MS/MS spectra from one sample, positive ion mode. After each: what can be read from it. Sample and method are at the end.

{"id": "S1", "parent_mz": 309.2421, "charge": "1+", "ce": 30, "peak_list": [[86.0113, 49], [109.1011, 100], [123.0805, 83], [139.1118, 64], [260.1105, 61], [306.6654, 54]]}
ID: Composition C19H33O3+; not identified further. This scan alone may not settle the call. Estimated probability 0.96. The spectrum may be mixed. Elutes at 1.3 min.
Peaks: m/z 139.1118 C9H15O+ (C10H18O2 lost); m/z 123.0805 C8H11O+ (C11H22O2 lost); m/z 109.1011 C8H13+

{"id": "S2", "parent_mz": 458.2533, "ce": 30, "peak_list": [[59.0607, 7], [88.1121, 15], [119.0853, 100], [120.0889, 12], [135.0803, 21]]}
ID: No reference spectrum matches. No confident formula. Small ions: 135.0803 C9H11O+, 119.0853 C9H11+, 88.1121 C5H14N+. The spectrum may be mixed. Elutes at 1.4 min.

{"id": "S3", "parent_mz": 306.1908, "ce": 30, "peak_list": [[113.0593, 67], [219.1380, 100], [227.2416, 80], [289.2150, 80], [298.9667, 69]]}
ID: Ion formula probably C14H28NO6+. This scan alone may not settle the call. Much of the strong signal is not assigned to this ion. Elutes at 1.4 min.

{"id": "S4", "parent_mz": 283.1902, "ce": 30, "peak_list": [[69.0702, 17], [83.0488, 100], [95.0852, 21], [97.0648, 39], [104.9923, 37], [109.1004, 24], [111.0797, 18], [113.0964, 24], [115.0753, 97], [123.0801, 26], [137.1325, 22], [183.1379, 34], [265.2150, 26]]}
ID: C16H27O4+; most likely C16H26O4 as [M+H]+. No structure assigned. Estimated probability 0.71. The spectrum may be mixed. Elutes at 1.3 min.
Peaks: m/z 183.1379 C11H19O2+ (C5H8O2 lost); m/z 137.1325 C10H17+ (C6H10O4 lost); m/z 123.0801 C8H11O+ (C8H16O3 lost); m/z 115.0753 C6H11O2+ (C10H16O2 lost); m/z 113.0964 C7H13O+ (C9H14O3 lost); m/z 111.0797 C7H11O+ (C9H16O3 lost); m/z 109.1004 C8H13+ (C8H14O4 lost); m/z 97.0648 C6H9O+ (C10H18O3 lost); m/z 95.0852 C7H11+ (C9H16O4 lost); m/z 83.0488 C5H7O+; m/z 69.0702 C5H9+

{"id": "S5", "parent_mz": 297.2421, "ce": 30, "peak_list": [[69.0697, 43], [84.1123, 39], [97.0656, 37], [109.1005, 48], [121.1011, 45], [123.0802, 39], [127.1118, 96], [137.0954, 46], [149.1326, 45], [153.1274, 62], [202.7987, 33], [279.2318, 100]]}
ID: Composition C18H33O3+; not identified further. Estimated probability 0.98. The spectrum may be mixed. Elutes at 1.3 min.
Peaks: m/z 279.2318 C18H31O2+ (H2O lost); m/z 153.1274 C10H17O+ (C8H16O2 lost); m/z 149.1326 C11H17+ (C7H16O3 lost); m/z 137.0954 C9H13O+ (C9H20O2 lost); m/z 127.1118 C8H15O+ (C10H18O2 lost); m/z 123.0802 C8H11O+ (C10H22O2 lost); m/z 121.1011 C9H13+ (C9H20O3 lost); m/z 109.1005 C8H13+ (C10H20O3 lost); m/z 69.0697 C5H9+

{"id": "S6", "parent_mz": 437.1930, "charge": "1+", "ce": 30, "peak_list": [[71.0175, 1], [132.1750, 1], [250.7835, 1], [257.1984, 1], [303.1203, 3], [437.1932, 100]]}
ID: Ion formula probably C24H30NaO6+. This scan alone may not settle the call. Estimated probability 0.88. Elutes at 1.4 min.
Peaks: m/z 437.1932 C24H30NaO6+ (precursor); m/z 303.1203 C15H20NaO5+ (C9H10O lost)

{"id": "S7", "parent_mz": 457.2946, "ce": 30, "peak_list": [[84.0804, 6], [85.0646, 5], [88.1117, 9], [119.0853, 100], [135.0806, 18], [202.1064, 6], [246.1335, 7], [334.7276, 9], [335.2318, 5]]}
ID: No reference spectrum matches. No confident formula. Small ions: 135.0806 C9H11O+, 119.0853 C9H11+, 88.1117 C5H14N+, 85.0646 C5H9O+, 84.0804 C5H10N+. The spectrum may be mixed. Elutes at 1.3 min.

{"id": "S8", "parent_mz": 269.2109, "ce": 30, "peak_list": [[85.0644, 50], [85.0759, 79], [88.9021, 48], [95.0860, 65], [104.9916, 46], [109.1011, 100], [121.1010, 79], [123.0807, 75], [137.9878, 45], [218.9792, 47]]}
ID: Ion formula probably C16H29O3+. Estimated probability 0.59. The spectrum may be mixed. Elutes at 1.3 min.
Peaks: m/z 123.0807 C8H11O+ (C8H18O2 lost); m/z 121.1010 C9H13+ (C7H16O3 lost); m/z 109.1011 C8H13+ (C8H16O3 lost); m/z 95.0860 C7H11+ (C9H18O3 lost); m/z 85.0644 C5H9O+ (C11H20O2 lost)
Structure candidates for C16H28O3 [M+H]+, most likely first: CC1CCCC(C)C1C(O)(C(=O)O)C1CCCCC1, p=0.10; other, p=0.90

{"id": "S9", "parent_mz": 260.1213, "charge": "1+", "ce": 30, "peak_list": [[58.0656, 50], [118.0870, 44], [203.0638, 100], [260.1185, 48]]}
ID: Ion formula probably C14H18N3S+. Estimated probability 0.64. The spectrum may be mixed. Elutes at 1.3 min.
Peaks: m/z 260.1185 C14H18N3S+ (precursor); m/z 203.0638 C11H11N2S+ (C3H7N lost); m/z 58.0656 C3H8N+

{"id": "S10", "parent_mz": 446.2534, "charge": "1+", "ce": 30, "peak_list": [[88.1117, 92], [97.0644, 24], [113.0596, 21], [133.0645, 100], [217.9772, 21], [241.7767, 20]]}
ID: Ion formula probably C25H36NO6+. Another ion of the same compound would help confirm this. Estimated probability 0.84. Elutes at 1.3 min.
Peaks: m/z 133.0645 C9H9O+; m/z 113.0596 C6H9O2+; m/z 97.0644 C6H9O+; m/z 88.1117 C5H14N+

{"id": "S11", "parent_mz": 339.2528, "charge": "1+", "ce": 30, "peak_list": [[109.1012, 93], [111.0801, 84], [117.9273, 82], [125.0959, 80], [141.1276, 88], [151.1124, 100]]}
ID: Ion formula probably C20H35O4+. Estimated probability 0.62. The spectrum may be mixed. Elutes at 1.3 min.
Peaks: m/z 151.1124 C10H15O+ (C10H20O3 lost); m/z 141.1276 C9H17O+ (C11H18O3 lost); m/z 125.0959 C8H13O+; m/z 111.0801 C7H11O+; m/z 109.1012 C8H13+

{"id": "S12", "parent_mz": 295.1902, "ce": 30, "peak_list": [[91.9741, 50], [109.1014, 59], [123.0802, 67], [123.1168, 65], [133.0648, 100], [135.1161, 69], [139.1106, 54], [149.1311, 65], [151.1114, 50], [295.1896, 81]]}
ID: Ion formula probably C17H27O4+. Estimated probability 0.71. The spectrum may be mixed. Elutes at 1.3 min.
Peaks: m/z 295.1896 C17H27O4+ (precursor); m/z 151.1114 C10H15O+ (C7H12O3 lost); m/z 139.1106 C9H15O+ (C8H12O3 lost); m/z 135.1161 C10H15+ (C7H12O4 lost); m/z 133.0648 C9H9O+ (C8H18O3 lost); m/z 123.1168 C9H15+ (C8H12O4 lost); m/z 123.0802 C8H11O+ (C9H16O3 lost); m/z 109.1014 C8H13+ (C9H14O4 lost)

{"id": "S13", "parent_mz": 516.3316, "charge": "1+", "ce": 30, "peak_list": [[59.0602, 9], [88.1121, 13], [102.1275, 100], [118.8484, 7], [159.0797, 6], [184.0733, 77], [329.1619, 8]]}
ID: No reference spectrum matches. No confident formula. Small ions: 159.0797 C11H11O+, 102.1275 C6H16N+, 88.1121 C5H14N+, 59.0602 C2H7N2+. Elutes at 1.3 min.

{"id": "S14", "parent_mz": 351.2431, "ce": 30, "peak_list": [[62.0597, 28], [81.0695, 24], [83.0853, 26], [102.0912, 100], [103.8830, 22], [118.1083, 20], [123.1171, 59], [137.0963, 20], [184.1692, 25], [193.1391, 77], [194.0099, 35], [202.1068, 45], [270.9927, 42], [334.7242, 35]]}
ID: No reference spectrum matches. No confident formula. Small ions: 137.0963 C9H13O+, 102.0912 C5H12NO+, 83.0853 C6H11+, 81.0695 C6H9+, 62.0597 C2H8NO+. The spectrum may be mixed. Elutes at 1.3 min.

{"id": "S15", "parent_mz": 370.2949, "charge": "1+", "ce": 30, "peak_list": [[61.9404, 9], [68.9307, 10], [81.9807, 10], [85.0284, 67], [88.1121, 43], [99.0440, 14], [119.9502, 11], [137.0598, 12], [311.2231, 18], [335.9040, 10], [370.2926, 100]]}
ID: Ion formula probably C21H40NO4+. Estimated probability 0.54. Elutes at 1.3 min.
Peaks: m/z 370.2926 C21H40NO4+ (precursor); m/z 137.0598 C8H9O2+; m/z 99.0440 C5H7O2+; m/z 88.1121 C5H14N+; m/z 85.0284 C4H5O2+

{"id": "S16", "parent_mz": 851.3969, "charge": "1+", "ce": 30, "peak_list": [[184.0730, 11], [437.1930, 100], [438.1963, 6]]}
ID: Ion formula probably C48H60NaO12+. Estimated probability 0.73. Elutes at 1.3 min.
Peaks: m/z 437.1930 C24H30NaO6+; m/z 184.0730 C9H12O4+•

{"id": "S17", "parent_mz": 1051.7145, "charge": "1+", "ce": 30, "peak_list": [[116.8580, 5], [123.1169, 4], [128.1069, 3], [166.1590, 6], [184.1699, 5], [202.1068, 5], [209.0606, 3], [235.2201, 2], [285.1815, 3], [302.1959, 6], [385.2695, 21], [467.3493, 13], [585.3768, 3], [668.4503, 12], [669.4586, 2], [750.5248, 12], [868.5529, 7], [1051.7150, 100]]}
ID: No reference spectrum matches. No confident formula. Small ions: 166.1590 C11H20N+, 128.1069 C7H14NO+, 123.1169 C9H15+. Elutes at 1.3 min.

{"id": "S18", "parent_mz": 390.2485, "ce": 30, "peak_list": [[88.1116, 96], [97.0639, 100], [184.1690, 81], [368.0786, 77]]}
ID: Ion formula probably C19H36NO7+. Another ion of the same compound would help confirm this. Estimated probability 0.69. Elutes at 1.3 min.
Peaks: m/z 184.1690 C11H22NO+; m/z 97.0639 C6H9O+; m/z 88.1116 C5H14N+

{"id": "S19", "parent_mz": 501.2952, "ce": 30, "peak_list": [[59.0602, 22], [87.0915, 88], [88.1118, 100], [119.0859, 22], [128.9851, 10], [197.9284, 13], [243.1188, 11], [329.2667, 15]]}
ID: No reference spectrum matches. No confident formula. Small ions: 88.1118 C5H14N+, 87.0915 C4H11N2+, 59.0602 C2H7N2+. Elutes at 1.4 min.

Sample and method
Organism: Caenorhabditis elegans
Mass spectrometer: Thermo Orbitrap ID-X Tribrid
Study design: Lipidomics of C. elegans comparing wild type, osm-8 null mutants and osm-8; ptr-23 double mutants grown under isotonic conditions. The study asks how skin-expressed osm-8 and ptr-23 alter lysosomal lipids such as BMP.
Run details: material: whole worms (day 1 adults); genotype: osm-8(dr170) ptr-23(dr180) double mutant; time: day 1 adult; method: positive mode lipidomics, C18; medium: NGM plates with OP50, 51 mM NaCl
Project: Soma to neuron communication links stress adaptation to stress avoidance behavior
